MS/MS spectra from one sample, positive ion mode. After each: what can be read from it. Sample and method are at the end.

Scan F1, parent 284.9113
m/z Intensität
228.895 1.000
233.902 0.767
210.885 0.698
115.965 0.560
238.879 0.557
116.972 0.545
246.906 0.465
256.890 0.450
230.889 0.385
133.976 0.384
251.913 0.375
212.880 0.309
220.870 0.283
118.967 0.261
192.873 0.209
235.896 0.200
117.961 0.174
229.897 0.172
Reads as inorganic or metal-containing ion. RT = 634 s

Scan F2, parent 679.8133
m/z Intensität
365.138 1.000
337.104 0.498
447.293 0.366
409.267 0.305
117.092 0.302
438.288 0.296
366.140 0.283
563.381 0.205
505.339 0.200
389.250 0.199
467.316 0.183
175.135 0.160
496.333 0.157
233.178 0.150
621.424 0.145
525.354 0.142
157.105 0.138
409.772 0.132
No confident match or formula. RT = 693 s

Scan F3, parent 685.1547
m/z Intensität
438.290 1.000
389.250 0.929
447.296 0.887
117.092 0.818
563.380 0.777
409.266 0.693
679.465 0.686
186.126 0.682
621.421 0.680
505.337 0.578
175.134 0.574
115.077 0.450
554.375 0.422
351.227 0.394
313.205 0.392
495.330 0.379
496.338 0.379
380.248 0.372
Low-mass fragments fit 115.077 C6H11O2+. RT = 687 s

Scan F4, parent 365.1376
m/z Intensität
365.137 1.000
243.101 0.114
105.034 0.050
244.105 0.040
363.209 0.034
Ion formula C20H22NaO5+; adduct and structure open. A better scan would help confirm this. RT = 648 s

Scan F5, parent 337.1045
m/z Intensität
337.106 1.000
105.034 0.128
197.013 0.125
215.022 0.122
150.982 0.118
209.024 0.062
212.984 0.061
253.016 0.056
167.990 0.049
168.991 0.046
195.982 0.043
Tentative composition C18H18NaO5+. A better scan would help confirm this. RT = 751 s

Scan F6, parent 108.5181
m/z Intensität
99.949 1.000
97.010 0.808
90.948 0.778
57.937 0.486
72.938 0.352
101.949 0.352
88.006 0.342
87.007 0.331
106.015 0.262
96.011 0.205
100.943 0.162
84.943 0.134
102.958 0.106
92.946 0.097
Reads as inorganic or metal-containing ion. A better scan would help confirm this. RT = 734 s

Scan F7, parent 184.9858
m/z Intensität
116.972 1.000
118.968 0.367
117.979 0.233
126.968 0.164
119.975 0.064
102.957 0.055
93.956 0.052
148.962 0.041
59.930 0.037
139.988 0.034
Reads as inorganic or metal-containing ion. RT = 708 s

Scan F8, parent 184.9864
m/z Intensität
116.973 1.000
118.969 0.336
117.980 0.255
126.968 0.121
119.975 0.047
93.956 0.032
Reads as inorganic or metal-containing ion. RT = 666 s

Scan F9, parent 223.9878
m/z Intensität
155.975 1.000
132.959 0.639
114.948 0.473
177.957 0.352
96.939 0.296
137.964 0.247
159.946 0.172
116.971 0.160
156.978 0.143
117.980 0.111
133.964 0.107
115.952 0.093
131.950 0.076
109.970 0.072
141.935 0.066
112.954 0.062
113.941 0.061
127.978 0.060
Reads as inorganic or metal-containing ion. RT = 729 s

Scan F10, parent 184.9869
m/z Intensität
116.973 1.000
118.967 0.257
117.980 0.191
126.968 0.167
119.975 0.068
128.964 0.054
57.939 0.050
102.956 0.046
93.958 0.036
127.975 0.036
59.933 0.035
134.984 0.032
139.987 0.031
Reads as inorganic or metal-containing ion. RT = 635 s

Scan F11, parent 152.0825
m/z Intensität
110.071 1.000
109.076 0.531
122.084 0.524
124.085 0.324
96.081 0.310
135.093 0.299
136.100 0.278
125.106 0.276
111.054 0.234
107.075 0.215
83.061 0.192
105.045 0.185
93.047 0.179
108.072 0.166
Likely formula C7H9N3O ([M+H]+, ion C7H10N3O+). RT = 726 s.
Structure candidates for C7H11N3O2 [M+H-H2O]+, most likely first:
1-Methyl-L-histidine, Cn1cnc(CC(N)C(=O)O)c1 0.17
other 0.83

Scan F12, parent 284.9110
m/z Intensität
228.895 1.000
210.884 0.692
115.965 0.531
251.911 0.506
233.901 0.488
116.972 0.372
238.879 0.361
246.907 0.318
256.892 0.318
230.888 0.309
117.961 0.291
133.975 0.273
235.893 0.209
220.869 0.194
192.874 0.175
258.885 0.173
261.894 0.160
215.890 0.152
Reads as inorganic or metal-containing ion. RT = 697 s

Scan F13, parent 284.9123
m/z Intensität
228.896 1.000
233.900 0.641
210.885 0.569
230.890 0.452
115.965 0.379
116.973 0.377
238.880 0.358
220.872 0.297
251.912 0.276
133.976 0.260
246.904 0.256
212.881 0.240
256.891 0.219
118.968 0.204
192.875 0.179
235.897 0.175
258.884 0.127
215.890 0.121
Reads as inorganic or metal-containing ion. RT = 668 s

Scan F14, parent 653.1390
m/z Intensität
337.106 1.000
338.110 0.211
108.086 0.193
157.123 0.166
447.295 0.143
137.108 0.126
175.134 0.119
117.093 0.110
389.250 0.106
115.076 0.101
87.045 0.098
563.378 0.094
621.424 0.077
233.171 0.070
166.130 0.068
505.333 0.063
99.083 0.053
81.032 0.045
Low-mass fragments fit 117.093 C6H13O2+, 87.045 C4H7O2+. RT = 678 s

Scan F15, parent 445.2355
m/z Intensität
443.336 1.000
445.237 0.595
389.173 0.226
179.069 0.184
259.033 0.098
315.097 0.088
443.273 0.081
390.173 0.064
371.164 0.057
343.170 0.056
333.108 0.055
Tentative composition C20H39NaO7P+. A better scan would help confirm this. RT = 635 s

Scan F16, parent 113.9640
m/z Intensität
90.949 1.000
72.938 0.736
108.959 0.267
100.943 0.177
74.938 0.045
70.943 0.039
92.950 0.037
Reads as inorganic or metal-containing ion. RT = 742 s

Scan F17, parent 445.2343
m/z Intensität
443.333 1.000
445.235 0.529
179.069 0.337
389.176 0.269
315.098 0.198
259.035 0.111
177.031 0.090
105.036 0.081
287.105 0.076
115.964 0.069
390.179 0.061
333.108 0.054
Fragments: 333.108 C12H23NaO7P+, 315.098 C12H21NaO6P+, 287.105 C11H21NaO5P+, 259.035 C8H13NaO6P+. Tentative composition C20H39NaO7P+. RT = 693 s

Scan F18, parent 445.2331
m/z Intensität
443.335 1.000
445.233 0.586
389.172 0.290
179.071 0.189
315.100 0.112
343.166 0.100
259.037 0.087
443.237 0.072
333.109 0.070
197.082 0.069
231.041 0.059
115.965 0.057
Peaks explained: 389.172 C16H31NaO7P+, 315.100 C12H21NaO6P+, 179.071 C10H11O3+. Tentative composition C20H39NaO7P+. RT = 661 s

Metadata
Sample origin: Homo sapiens
Mass spectrometer: maXis
Study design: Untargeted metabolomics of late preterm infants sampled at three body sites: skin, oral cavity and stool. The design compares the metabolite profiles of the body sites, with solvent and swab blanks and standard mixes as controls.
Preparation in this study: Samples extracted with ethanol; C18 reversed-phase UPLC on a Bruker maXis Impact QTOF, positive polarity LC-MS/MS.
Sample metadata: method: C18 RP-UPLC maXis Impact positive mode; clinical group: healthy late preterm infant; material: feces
